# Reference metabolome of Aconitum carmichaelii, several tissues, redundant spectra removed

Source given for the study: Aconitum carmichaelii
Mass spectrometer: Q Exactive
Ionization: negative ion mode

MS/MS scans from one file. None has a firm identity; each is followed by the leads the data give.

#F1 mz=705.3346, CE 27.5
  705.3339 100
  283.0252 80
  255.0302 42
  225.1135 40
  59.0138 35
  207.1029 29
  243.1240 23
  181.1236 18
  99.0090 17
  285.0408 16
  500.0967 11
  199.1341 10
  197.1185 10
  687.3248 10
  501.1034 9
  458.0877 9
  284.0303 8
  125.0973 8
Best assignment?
Precursor loses H2O to 687.3248. Ranked ion formulas (unconfirmed): C33H53O16- 0.87. Assuming C33H53O16-: fragments: 687.3248 C33H51O15-, 285.0408 C15H9O6-, 243.1240 C12H19O5-, 225.1135 C12H17O4-, 207.1029 C12H15O3-, 199.1341 C11H19O3-, 197.1185 C11H17O3-, 181.1236 C11H17O2-, 125.0973 C8H13O-, 99.0090 C4H3O3-, 59.0138 C2H3O2-.

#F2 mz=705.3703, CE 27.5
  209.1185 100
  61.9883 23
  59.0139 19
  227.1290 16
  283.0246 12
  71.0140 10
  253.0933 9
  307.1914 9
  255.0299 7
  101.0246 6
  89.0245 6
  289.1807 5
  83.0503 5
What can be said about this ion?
Ion formula probably C34H57O15-.
Peak formulas, by exact mass: 307.1914 = C18H27O4- | 289.1807 = C18H25O3- | 253.0933 = C9H17O8- | 227.1290 = C12H19O4- | 209.1185 = C12H17O3- | 101.0246 = C4H5O3- | 89.0245 = C3H5O3- | 83.0503 = C5H7O- | 71.0140 = C3H3O2- | 59.0139 = C2H3O2-

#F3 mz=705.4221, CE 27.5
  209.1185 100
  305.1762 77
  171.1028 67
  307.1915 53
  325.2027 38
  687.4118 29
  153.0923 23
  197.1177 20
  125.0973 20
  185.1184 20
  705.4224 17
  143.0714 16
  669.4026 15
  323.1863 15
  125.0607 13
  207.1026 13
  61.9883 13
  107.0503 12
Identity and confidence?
Ion formula probably C39H61O11-.
Peak formulas, by exact mass: 705.4224 = precursor | 687.4118 = C39H59O10- (H2O lost) | 669.4026 = C39H57O9- (2 H2O lost) | 325.2027 = C18H29O5- | 323.1863 = C18H27O5- | 307.1915 = C18H27O4- | 305.1762 = C18H25O4- | 209.1185 = C12H17O3- | 207.1026 = C12H15O3- | 197.1177 = C11H17O3- | 185.1184 = C10H17O3- | 171.1028 = C9H15O3- | 153.0923 = C9H13O2- | 143.0714 = C7H11O3- | 125.0973 = C8H13O- | 125.0607 = C7H9O2- | 107.0503 = C7H7O-

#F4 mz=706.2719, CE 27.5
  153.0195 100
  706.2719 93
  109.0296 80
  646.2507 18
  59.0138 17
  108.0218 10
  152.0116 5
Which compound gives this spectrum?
Precursor loses C2H4O2 to 646.2507. Ranked ion formulas (unconfirmed): C34H44NO15- 0.67. If right, neutral C34H45NO15, [M-H]-. Assuming C34H44NO15-: fragments: 646.2507 C32H40NO13-, 153.0195 C7H5O4-, 109.0296 C6H5O2-, 59.0138 C2H3O2-.

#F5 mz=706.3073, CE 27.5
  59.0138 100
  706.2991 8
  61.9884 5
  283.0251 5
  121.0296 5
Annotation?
Ranked ion formulas (unconfirmed): C35H48NO14- 0.64. Assuming C35H48NO14-: assigned ions: 121.0296 C7H5O2-, 59.0138 C2H3O2-.

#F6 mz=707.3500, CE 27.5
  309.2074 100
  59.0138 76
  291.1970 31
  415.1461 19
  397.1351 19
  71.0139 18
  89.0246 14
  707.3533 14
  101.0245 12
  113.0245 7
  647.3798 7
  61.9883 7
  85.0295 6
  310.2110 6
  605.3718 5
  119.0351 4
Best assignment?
Ion formula probably C33H55O16-.
Peak formulas, by exact mass: 707.3533 = precursor | 415.1461 = C15H27O13- | 397.1351 = C15H25O12- | 309.2074 = C18H29O4- | 291.1970 = C18H27O3- | 119.0351 = C4H7O4- | 113.0245 = C5H5O3- | 101.0245 = C4H5O3- | 89.0246 = C3H5O3- | 85.0295 = C4H5O2- | 71.0139 = C3H3O2- | 59.0138 = C2H3O2-

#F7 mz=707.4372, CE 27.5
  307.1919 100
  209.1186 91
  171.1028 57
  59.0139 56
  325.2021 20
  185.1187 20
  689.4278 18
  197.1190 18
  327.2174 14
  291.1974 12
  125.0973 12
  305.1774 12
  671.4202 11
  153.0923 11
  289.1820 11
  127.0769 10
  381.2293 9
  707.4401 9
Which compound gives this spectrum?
Ion C39H63O11-, likely [M-H]- of C39H64O11; structure open.
Peak formulas, by exact mass: 707.4401 = precursor | 689.4278 = C39H61O10- (H2O lost) | 671.4202 = C39H59O9- (2 H2O lost) | 381.2293 = C21H33O6- | 327.2174 = C18H31O5- | 325.2021 = C18H29O5- | 307.1919 = C18H27O4- | 305.1774 = C18H25O4- | 291.1974 = C18H27O3- | 289.1820 = C18H25O3- | 209.1186 = C12H17O3- | 197.1190 = C11H17O3- | 185.1187 = C10H17O3- | 171.1028 = C9H15O3- | 153.0923 = C9H13O2- | 127.0769 = C7H11O2- | 125.0973 = C8H13O- | 59.0139 = C2H3O2-

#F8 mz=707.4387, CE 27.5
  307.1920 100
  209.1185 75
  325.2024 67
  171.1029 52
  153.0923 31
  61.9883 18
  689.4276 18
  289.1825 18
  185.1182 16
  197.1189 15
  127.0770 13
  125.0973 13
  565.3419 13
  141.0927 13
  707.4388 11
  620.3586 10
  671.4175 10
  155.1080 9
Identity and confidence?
Ion formula probably C39H63O11-.
Peak formulas, by exact mass: 707.4388 = precursor | 689.4276 = C39H61O10- (H2O lost) | 671.4175 = C39H59O9- (2 H2O lost) | 325.2024 = C18H29O5- | 307.1920 = C18H27O4- | 289.1825 = C18H25O3- | 209.1185 = C12H17O3- | 197.1189 = C11H17O3- | 185.1182 = C10H17O3- | 171.1029 = C9H15O3- | 155.1080 = C9H15O2- | 153.0923 = C9H13O2- | 141.0927 = C8H13O2- | 127.0770 = C7H11O2- | 125.0973 = C8H13O-

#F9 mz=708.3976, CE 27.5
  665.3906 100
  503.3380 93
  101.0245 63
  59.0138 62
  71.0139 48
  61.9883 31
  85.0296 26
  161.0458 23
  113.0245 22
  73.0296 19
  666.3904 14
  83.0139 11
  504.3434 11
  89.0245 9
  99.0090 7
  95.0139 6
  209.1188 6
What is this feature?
Ion formula probably C37H58NO12-.
Peak formulas, by exact mass: 665.3906 = C36H57O11- (HNCO lost) | 503.3380 = C30H47O6- | 209.1188 = C12H17O3- | 161.0458 = C6H9O5- | 113.0245 = C5H5O3- | 101.0245 = C4H5O3- | 99.0090 = C4H3O3- | 95.0139 = C5H3O2- | 89.0245 = C3H5O3- | 85.0296 = C4H5O2- | 83.0139 = C4H3O2- | 73.0296 = C3H5O2- | 71.0139 = C3H3O2- | 59.0138 = C2H3O2-

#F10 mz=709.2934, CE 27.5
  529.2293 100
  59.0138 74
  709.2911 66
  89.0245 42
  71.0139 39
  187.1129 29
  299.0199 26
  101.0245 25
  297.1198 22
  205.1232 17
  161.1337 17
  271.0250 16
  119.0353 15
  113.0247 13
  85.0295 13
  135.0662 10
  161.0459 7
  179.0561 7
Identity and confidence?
Precursor loses C6H12O6 to 529.2293. Ranked ion formulas (unconfirmed): C31H49O18- 0.83. Assuming C31H49O18-: main product ions: 529.2293 C25H37O12-, 297.1198 C11H21O9-, 205.1232 C13H17O2-, 187.1129 C13H15O-, 179.0561 C6H11O6-, 161.1337 C12H17-, 161.0459 C6H9O5-, 135.0662 C5H11O4-, 119.0353 C4H7O4-, 113.0247 C5H5O3-, 101.0245 C4H5O3-, 89.0245 C3H5O3-, 85.0295 C4H5O2-, 71.0139 C3H3O2-, 59.0138 C2H3O2-. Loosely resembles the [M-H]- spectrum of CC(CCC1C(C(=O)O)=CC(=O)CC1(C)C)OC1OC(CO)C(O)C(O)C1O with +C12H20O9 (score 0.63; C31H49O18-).

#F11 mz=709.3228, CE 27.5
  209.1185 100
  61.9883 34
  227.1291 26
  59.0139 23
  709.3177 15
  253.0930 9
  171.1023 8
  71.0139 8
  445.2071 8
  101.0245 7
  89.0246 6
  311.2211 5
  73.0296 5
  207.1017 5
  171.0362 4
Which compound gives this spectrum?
Ion formula probably C33H54ClO14-.
Peak formulas, by exact mass: 709.3177 = precursor | 445.2071 = C21H33O10- | 253.0930 = C9H17O8- | 227.1291 = C12H19O4- | 209.1185 = C12H17O3- | 171.1023 = C9H15O3- | 101.0245 = C4H5O3- | 89.0246 = C3H5O3- | 73.0296 = C3H5O2- | 71.0139 = C3H3O2- | 59.0139 = C2H3O2-

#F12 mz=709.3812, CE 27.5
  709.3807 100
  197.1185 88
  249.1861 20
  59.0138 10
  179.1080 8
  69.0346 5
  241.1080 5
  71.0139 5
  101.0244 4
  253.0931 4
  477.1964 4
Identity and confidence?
Ion C37H57O13-, likely [M-H]- of C37H58O13; structure open.
Peak formulas, by exact mass: 709.3807 = precursor | 477.1964 = C21H33O12- | 253.0931 = C9H17O8- | 249.1861 = C16H25O2- | 241.1080 = C12H17O5- | 197.1185 = C11H17O3- | 179.1080 = C11H15O2- | 101.0244 = C4H5O3- | 71.0139 = C3H3O2- | 69.0346 = C4H5O- | 59.0138 = C2H3O2-

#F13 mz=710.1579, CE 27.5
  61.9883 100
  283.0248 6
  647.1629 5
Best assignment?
Ranked ion formulas (unconfirmed): C30H32NO19- 0.67.

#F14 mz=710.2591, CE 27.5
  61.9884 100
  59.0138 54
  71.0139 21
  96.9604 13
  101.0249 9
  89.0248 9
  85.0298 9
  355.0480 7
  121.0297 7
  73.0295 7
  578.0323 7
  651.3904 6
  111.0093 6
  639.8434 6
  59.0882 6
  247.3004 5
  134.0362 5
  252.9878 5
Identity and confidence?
Low-mass fragments fit 111.0093 C5H3O3-, 101.0249 C4H5O3-, 89.0248 C3H5O3-, 85.0298 C4H5O2-, 73.0295 C3H5O2-, 71.0139 C3H3O2-, 59.0138 C2H3O2-. Ranked ion formulas (unconfirmed): C40H40NO11- 0.49.

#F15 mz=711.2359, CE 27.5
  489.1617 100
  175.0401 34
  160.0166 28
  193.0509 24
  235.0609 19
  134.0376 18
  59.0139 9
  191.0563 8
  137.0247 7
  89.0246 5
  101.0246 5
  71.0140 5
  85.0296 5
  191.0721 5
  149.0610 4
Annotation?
Ion formula probably C29H43O20-.
Peak formulas, by exact mass: 489.1617 = C21H29O13- | 235.0609 = C12H11O5- | 193.0509 = C10H9O4- | 191.0721 = C11H11O3- | 191.0563 = C7H11O6- | 175.0401 = C10H7O3- | 149.0610 = C9H9O2- | 137.0247 = C7H5O3- | 134.0376 = C8H6O2-• | 101.0246 = C4H5O3- | 89.0246 = C3H5O3- | 85.0296 = C4H5O2- | 71.0140 = C3H3O2- | 59.0139 = C2H3O2-

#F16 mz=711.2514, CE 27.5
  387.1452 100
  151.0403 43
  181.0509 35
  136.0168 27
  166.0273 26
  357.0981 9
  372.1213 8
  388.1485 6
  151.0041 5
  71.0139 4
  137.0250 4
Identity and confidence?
[M-H]- of C33H44O17; a weak lead is COc1ccc(C2OCC3C(c4cc(OC)c(OC5OC(CO)C(O)C(O)C5O)c(OC)c4)OCC23)cc1OC1OC(CO)C(O)C(O)C1O or something close to it. Class: Lignan glycosides.
Peak formulas, by exact mass: 387.1452 = C21H23O7- | 357.0981 = C19H17O7- | 181.0509 = C9H9O4- | 166.0273 = C8H6O4-• | 151.0403 = C8H7O3- | 137.0250 = C7H5O3- | 136.0168 = C7H4O3-• | 71.0139 = C3H3O2-
Candidates for C33H44O17 [M-H]-, with the chance of each: Medioresinol Di-O-, COc1cc(C2OCC3C(c4cc(OC)c(OC5OC(CO)C(O)C(O)C5O)c(OC)c4)OCC23)ccc1OC1OC(CO)C(O)C(O)C1O (7%) | COc1ccc(C2OCC3C(c4cc(OC)c(OC5OC(CO)C(O)C(O)C5O)c(OC)c4)OCC23)cc1OC1OC(CO)C(O)C(O)C1O (6%) | COc1cc(C2OCC3C(c4cc(OC)c(OC5OC(CO)C(O)C(O)C5OC5OC(CO)C(O)C(O)C5O)c(OC)c4)OCC23)ccc1O (in silico) (3%) | not listed (84%)

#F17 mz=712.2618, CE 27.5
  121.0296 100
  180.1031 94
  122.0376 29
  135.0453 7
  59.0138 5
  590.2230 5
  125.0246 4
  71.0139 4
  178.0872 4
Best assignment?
Ion formula probably C36H42NO14-.
Peak formulas, by exact mass: 590.2230 = C29H36NO12- (C7H6O2 lost) | 180.1031 = C10H14NO2- | 178.0872 = C10H12NO2- | 135.0453 = C8H7O2- | 125.0246 = C6H5O3- | 122.0376 = C7H6O2-• | 121.0296 = C7H5O2- | 71.0139 = C3H3O2- | 59.0138 = C2H3O2-

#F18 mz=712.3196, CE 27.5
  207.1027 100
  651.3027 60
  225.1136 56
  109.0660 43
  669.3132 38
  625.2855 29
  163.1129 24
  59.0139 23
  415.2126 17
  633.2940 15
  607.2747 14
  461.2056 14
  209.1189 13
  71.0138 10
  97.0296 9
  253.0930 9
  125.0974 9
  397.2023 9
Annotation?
Precursor loses HNCO to 669.3132. Low-mass fragments fit 163.1129 C11H15O-, 125.0974 C8H13O-, 109.0660 C7H9O-, 97.0296 C5H5O2-, 71.0138 C3H3O2-, 59.0139 C2H3O2-. Ranked ion formulas (unconfirmed): C34H50NO15- 0.43.

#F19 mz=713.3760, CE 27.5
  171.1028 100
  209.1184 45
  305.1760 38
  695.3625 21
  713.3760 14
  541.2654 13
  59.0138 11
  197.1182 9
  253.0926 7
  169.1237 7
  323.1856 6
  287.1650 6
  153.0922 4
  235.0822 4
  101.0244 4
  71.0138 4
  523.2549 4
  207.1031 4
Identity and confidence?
Ion formula probably C36H57O14-.
Peak formulas, by exact mass: 713.3760 = precursor | 695.3625 = C36H55O13- (H2O lost) | 541.2654 = C27H41O11- (C9H16O3 lost) | 523.2549 = C27H39O10- (C9H18O4 lost) | 323.1856 = C18H27O5- | 305.1760 = C18H25O4- | 287.1650 = C18H23O3- | 253.0926 = C9H17O8- | 235.0822 = C9H15O7- | 209.1184 = C12H17O3- | 207.1031 = C12H15O3- | 197.1182 = C11H17O3- | 171.1028 = C9H15O3- | 169.1237 = C10H17O2- | 153.0922 = C9H13O2- | 101.0244 = C4H5O3- | 71.0138 = C3H3O2- | 59.0138 = C2H3O2-

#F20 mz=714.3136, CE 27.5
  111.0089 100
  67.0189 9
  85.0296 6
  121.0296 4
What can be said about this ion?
Ranked ion formulas (unconfirmed): C37H48NO13- 0.52. If right, neutral C37H49NO13, [M-H]-. Assuming C37H48NO13-: fragments: 121.0296 C7H5O2-, 111.0089 C5H3O3-, 85.0296 C4H5O2-, 67.0189 C4H3O-.

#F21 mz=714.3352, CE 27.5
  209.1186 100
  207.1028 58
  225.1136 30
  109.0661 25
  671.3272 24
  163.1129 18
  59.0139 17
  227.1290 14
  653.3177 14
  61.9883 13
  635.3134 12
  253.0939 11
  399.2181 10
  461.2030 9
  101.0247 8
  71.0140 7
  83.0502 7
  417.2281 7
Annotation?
Low-mass fragments fit 163.1129 C11H15O-, 109.0661 C7H9O-, 101.0247 C4H5O3-, 83.0502 C5H7O-, 71.0140 C3H3O2-, 59.0139 C2H3O2-. Ranked ion formulas (unconfirmed): C34H52NO15- 0.43.

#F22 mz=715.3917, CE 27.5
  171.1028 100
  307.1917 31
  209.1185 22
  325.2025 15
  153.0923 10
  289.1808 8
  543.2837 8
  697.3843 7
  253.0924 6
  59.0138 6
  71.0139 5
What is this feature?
Ion formula probably C36H59O14-.
Peak formulas, by exact mass: 697.3843 = C36H57O13- (H2O lost) | 543.2837 = C27H43O11- (C9H16O3 lost) | 325.2025 = C18H29O5- | 307.1917 = C18H27O4- | 289.1808 = C18H25O3- | 253.0924 = C9H17O8- | 209.1185 = C12H17O3- | 171.1028 = C9H15O3- | 153.0923 = C9H13O2- | 71.0139 = C3H3O2- | 59.0138 = C2H3O2-

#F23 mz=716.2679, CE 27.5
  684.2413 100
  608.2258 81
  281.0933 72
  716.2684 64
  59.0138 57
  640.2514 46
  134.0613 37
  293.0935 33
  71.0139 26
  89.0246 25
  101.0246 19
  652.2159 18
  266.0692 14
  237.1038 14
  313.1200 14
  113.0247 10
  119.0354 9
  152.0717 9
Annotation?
Precursor loses CH4O to 684.2413. Low-mass fragments fit 152.0717 C8H10NO2-, 113.0247 C5H5O3-, 101.0246 C4H5O3-, 89.0246 C3H5O3-, 71.0139 C3H3O2-, 59.0138 C2H3O2-.

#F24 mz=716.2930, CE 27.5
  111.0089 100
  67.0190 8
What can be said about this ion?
Low-mass fragments fit 111.0089 C5H3O3-, 67.0190 C4H3O-. Ranked ion formulas (unconfirmed): C36H46NO14- 0.47.

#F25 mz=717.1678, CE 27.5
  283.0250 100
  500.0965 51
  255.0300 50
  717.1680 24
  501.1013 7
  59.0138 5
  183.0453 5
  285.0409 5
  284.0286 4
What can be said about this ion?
Ion formula probably C33H33O18-.
Peak formulas, by exact mass: 717.1680 = precursor | 500.0965 = C24H20O12-• | 285.0409 = C15H9O6- | 183.0453 = C12H7O2- | 59.0138 = C2H3O2-
